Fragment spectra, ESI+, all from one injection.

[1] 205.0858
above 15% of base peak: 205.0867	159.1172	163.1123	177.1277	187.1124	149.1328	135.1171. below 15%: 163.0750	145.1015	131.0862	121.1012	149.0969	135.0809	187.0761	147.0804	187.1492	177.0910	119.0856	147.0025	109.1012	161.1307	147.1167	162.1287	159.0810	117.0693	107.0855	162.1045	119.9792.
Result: Best ion formula, uncertain: C12H13O3+. This scan alone may not settle the call. Observed at 12.7 min.

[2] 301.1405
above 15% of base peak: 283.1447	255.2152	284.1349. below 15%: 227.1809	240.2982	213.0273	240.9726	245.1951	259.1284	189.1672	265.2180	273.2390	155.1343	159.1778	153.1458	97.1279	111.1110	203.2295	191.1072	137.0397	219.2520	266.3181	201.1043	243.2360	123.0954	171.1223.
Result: Best ion formula, uncertain: C16H22NaO4+. Some main peaks are unassigned, so the spectrum may be mixed. Observed at 12.7 min.

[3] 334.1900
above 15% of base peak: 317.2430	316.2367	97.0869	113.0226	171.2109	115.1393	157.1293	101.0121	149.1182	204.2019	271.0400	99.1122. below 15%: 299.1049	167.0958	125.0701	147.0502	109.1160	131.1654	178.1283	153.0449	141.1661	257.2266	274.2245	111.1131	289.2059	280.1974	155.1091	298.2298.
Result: Small ions: 171.2109 C12H27+. Observed at 12.7 min.

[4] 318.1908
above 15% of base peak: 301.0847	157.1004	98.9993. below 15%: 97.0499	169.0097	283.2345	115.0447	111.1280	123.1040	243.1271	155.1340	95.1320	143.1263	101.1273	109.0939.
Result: The ion is C15H28NO6+. This scan alone may not settle the call. Some main peaks are unassigned, so the spectrum may be mixed. Observed at 12.8 min.

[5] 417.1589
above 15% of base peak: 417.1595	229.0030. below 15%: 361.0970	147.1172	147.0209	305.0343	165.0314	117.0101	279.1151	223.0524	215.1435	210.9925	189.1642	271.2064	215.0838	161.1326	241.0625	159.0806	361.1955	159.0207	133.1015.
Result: Tentatively CC(C)(C)c1ccc(OP2OCC3(COP(O)OC3)CO2)c(C(C)(C)C)c1 (C19H30O6P2, [M+H]+). Observed at 12.9 min.
Possible structures for C19H30O6P2 [M+H]+ (probability): CC(C)(C)c1ccc(OP2OCC3(COP(O)OC3)CO2)c(C(C)(C)C)c1: 0.58; other: 0.42
Fragment ions: m/z 133.1015 C10H13+; m/z 147.0209 C5H8O3P+; m/z 147.1172 C11H15+; m/z 159.0207 C6H8O3P+; m/z 159.0806 C11H11O+; m/z 161.1326 C12H17+; m/z 189.1642 C14H21+; m/z 210.9925 C5H9O5P2+; m/z 215.0838 C10H16O3P+; m/z 215.1435 C15H19O+; m/z 223.0524 C11H12O3P+; m/z 229.0030 C5H11O6P2+; m/z 279.1151 C15H20O3P+; m/z 305.0343 C11H15O6P2+; m/z 361.0970 C15H23O6P2+ (loss of C4H8); m/z 417.1595 C19H31O6P2+ (precursor)

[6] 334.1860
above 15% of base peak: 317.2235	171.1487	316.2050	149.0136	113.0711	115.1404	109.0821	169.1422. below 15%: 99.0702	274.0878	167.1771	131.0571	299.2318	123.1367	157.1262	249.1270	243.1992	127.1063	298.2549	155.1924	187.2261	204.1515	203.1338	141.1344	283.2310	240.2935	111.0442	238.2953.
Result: The ion is C15H28NO7+. This scan alone may not settle the call. Some main peaks are unassigned, so the spectrum may be mixed. Observed at 13.0 min.

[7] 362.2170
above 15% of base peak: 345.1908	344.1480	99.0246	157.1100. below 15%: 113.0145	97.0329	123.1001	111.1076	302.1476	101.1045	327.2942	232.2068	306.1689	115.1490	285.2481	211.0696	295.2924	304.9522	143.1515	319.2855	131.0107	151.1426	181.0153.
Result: Likely formula C17H28O7 ([M+NH4]+, ion C17H32NO7+). This scan alone may not settle the call. Observed at 13.0 min.
Fragment ions: m/z 115.1490 C8H19+; m/z 232.2068 C16H26N+; m/z 345.1908 C17H29O7+ (loss of NH3)

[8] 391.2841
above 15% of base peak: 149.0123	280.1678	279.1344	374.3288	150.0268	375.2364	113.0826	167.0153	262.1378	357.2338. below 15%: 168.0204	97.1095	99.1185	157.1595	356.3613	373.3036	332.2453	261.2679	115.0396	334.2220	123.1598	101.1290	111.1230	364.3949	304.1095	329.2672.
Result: Best ion formula, uncertain: C24H39O4+. This scan alone may not settle the call. Some main peaks are unassigned, so the spectrum may be mixed. Observed at 13.2 min.

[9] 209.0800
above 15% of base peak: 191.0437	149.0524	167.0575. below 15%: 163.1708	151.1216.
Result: Reads as siloxane background ion. Observed at 13.2 min.

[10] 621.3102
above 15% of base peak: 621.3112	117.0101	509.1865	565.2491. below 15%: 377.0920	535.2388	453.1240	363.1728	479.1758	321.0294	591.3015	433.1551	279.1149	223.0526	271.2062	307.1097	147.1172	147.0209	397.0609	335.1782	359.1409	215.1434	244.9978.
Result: Likely formula C33H50O7P2 ([M+H]+, ion C33H51O7P2+). This scan alone may not settle the call. Observed at 13.2 min.
Possible structures for C33H50O7P2 [M+H]+ (probability): CC(C)(C)c1ccc(OP2OCC3(CO2)COP(=O)(Oc2ccc(C(C)(C)C)cc2C(C)(C)C)OC3)c(C(C)(C)C)c1: 0.26; CC(C)(C)c1ccc(OP2(=O)OCC3(CO2)COP(=O)(c2ccc(C(C)(C)C)cc2C(C)(C)C)OC3)c(C(C)(C)C)c1 (in silico): 0.03; other: 0.71
Fragment ions: m/z 147.0209 C5H8O3P+; m/z 147.1172 C11H15+; m/z 215.1434 C15H19O+; m/z 223.0526 C11H12O3P+; m/z 244.9978 C5H11O7P2+; m/z 271.2062 C19H27O+; m/z 279.1149 C15H20O3P+; m/z 307.1097 C16H20O4P+; m/z 321.0294 C11H15O7P2+; m/z 335.1782 C19H28O3P+; m/z 359.1409 C20H24O4P+; m/z 363.1728 C20H28O4P+; m/z 377.0920 C15H23O7P2+; m/z 397.0609 C17H19O7P2+; m/z 433.1551 C19H31O7P2+; m/z 453.1240 C21H27O7P2+; m/z 479.1758 C24H33O6P2+; m/z 509.1865 C25H35O7P2+; m/z 535.2388 C28H41O6P2+ (loss of C5H10O); m/z 565.2491 C29H43O7P2+ (loss of C4H8); m/z 591.3015 C32H49O6P2+ (loss of CH2O); m/z 621.3112 C33H51O7P2+ (precursor)

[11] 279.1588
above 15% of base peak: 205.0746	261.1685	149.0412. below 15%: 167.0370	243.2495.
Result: The ion is C16H23O4+. This scan alone may not settle the call. Some main peaks are unassigned, so the spectrum may be mixed. Observed at 13.2 min.

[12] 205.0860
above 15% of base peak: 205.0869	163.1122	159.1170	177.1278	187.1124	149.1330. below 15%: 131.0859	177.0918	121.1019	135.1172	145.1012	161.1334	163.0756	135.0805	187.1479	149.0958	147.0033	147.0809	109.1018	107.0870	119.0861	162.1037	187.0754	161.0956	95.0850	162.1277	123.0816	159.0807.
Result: Best ion formula, uncertain: C12H13O3+. This scan alone may not settle the call. Observed at 13.3 min.

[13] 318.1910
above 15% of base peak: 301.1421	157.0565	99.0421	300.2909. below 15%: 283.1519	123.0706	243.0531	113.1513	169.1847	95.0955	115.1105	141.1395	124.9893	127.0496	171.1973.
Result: The ion is C15H28NO6+. This scan alone may not settle the call. Some main peaks are unassigned, so the spectrum may be mixed. Observed at 13.3 min.

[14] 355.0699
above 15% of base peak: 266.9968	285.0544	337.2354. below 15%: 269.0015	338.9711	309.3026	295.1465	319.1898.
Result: Reads as siloxane background ion. This scan alone may not settle the call. Observed at 13.4 min.

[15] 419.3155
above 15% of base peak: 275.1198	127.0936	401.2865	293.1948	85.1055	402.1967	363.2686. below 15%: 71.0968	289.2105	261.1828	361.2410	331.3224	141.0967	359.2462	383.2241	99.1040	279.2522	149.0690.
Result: The ion is C26H43O4+. This scan alone may not settle the call. Some main peaks are unassigned, so the spectrum may be mixed. Observed at 13.4 min.

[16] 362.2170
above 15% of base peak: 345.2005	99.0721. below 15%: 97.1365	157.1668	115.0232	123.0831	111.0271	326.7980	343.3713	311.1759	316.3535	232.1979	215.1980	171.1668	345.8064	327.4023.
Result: The ion is C17H32NO7+. This scan alone may not settle the call. Some main peaks are unassigned, so the spectrum may be mixed. Observed at 13.4 min.

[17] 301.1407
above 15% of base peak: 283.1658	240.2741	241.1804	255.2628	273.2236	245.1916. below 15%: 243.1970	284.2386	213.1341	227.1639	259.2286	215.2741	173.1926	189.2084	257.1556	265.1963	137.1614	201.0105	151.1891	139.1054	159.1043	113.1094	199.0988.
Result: Best ion formula, uncertain: C16H22NaO4+. This scan alone may not settle the call. Some main peaks are unassigned, so the spectrum may be mixed. Observed at 13.5 min.

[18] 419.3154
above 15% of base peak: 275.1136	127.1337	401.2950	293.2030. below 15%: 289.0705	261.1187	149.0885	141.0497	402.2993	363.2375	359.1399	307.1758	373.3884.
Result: The ion is C26H43O4+. This scan alone may not settle the call. Some main peaks are unassigned, so the spectrum may be mixed. Observed at 13.8 min.

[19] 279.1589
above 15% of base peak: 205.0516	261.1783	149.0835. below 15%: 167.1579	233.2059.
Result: The ion is C16H23O4+. This scan alone may not settle the call. Some main peaks are unassigned, so the spectrum may be mixed. Observed at 13.8 min.

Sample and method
Organism or sample type: Homo sapiens
Instrument: LTQ Orbitrap Velos
Sample: extract: chloroform/methanol lipid phase (MPLEx); method: lipidomics LC-MS/MS positive mode, LTQ Orbitrap Velos; treatment: Ebola virus infection; material: hepatocarcinoma cell line cells; time: 24 h
Project: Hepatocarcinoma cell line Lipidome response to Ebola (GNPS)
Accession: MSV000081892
